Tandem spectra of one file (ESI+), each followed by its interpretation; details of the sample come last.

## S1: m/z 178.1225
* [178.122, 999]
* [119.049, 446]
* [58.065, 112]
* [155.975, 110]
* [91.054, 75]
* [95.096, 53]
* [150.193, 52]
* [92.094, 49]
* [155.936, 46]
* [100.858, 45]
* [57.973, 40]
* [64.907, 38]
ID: The ion is C11H16NO+. This scan alone may not settle the call. Eluted at 1.9 min.
Chance of each structure for C11H16NO [M]+: 20% trimethyl(phenacyl)azanium, C[N+](C)(C)CC(=O)c1ccccc1; 16% (3-formylphenyl)methyl-trimethylazanium, C[N+](C)(C)Cc1cccc(C=O)c1; 15% (2-formylphenyl)methyl-trimethylazanium, C[N+](C)(C)Cc1ccccc1C=O; 3% (4-formylphenyl)methyl-trimethylazanium, C[N+](C)(C)Cc1ccc(C=O)cc1; 46% other
Annotated peaks: 58.065: C3H8N+; 91.054: C7H7+; 119.049: C8H7O+; 178.122: precursor

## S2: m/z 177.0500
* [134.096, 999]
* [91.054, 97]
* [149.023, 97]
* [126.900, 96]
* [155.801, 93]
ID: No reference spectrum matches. No formula scored well. Eluted at 5.0 min.

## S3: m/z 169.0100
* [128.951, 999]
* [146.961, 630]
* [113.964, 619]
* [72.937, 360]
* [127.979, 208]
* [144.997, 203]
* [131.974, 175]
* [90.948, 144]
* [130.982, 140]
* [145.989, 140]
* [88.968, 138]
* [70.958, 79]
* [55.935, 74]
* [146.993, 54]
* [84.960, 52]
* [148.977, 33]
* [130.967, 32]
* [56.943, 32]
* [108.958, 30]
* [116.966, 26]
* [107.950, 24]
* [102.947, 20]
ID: Likely inorganic or metal-containing ion. Eluted at 0.3 min.

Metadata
Instrument: Q Exactive
Study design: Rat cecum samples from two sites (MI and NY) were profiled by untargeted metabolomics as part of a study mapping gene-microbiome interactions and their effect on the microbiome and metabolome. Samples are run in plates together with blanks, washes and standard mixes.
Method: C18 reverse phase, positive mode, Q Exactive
Run type: blank
Data set: CMI - SEED - Cecum Metabolomics
